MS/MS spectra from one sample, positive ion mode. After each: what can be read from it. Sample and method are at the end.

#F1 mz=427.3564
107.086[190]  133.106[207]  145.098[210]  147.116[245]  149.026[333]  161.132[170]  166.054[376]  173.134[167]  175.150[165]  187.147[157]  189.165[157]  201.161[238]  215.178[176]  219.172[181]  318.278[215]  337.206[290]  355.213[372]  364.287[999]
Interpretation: Ion formula C29H47O2+; adduct and structure open. A better scan would help confirm this. Some main peaks are unassigned, so the spectrum may be mixed. Eluted at 6.7 min.

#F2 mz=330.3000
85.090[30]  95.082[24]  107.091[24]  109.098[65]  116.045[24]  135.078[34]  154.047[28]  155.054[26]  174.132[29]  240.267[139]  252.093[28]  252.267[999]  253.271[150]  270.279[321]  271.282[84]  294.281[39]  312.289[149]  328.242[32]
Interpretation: Ion formula C19H40NO3+; adduct and structure open. A better scan would help confirm this. Eluted at 6.9 min.

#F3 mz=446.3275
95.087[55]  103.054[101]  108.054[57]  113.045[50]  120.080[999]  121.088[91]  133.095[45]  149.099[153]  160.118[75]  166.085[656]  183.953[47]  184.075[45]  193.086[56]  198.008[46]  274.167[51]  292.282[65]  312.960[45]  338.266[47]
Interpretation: Ion formula probably C27H44NO4+. Estimated probability 0.80. Eluted at 6.9 min.
Fragment ions: 103.054: C8H7+; 120.080: C8H10N+; 166.085: C9H12NO2+; 184.075: C12H10NO+; 193.086: C11H13O3+

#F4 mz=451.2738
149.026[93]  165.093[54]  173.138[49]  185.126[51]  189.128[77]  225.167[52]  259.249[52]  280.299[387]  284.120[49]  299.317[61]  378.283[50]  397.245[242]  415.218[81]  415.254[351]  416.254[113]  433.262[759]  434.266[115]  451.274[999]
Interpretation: Mass differences fit H2O to 433.262, 2 H2O to 415.254. Eluted at 6.9 min.

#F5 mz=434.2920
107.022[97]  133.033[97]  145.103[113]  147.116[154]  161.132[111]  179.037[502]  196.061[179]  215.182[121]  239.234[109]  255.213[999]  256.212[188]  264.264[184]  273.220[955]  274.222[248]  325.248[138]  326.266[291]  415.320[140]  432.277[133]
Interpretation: Ion formula C22H44NO5S+; adduct and structure open. A better scan would help confirm this. Estimated probability 0.93. Eluted at 7.0 min.
Fragment ions: 147.116: C11H15+; 161.132: C12H17+; 179.037: C6H11O4S+; 215.182: C13H27S+; 255.213: C16H31S+; 273.220: C19H29O+

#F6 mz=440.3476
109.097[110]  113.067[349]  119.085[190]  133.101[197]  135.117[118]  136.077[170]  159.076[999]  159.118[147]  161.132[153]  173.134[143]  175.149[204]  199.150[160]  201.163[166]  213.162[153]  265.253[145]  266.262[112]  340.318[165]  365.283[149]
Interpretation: Likely formula C24H45N3O4 ([M+H]+, ion C24H46N3O4+). Estimated probability 0.77. Eluted at 7.0 min.
Fragment ions: 119.085: C9H11+; 133.101: C10H13+; 135.117: C10H15+; 159.076: C6H11N2O3+; 161.132: C12H17+; 201.163: C15H21+; 265.253: C18H33O+

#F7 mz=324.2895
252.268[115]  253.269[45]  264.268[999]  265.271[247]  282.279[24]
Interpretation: Likely the lipid Cer 20:1;O2 (C20H39NO3, [M+H-H2O]+). Estimated probability 0.74. Eluted at 7.0 min.
Fragment ions: 252.268: C17H34N+ (loss of C3H4O2); 264.268: C18H34N+ (loss of C2H4O2)

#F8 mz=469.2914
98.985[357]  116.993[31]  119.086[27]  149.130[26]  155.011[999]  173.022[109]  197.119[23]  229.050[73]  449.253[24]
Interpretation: Ion formula probably C22H46O8P+. A better scan would help confirm this. Estimated probability 0.75. Eluted at 7.0 min.
Fragment ions: 98.985: H4O4P+; 155.011: C3H8O5P+

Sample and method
Species: Mus musculus
Mass spectrometer: impact
Material: caecum tissue
Method: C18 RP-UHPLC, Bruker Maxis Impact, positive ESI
Extract: methanol-water (1:1)
Health: healthy
Data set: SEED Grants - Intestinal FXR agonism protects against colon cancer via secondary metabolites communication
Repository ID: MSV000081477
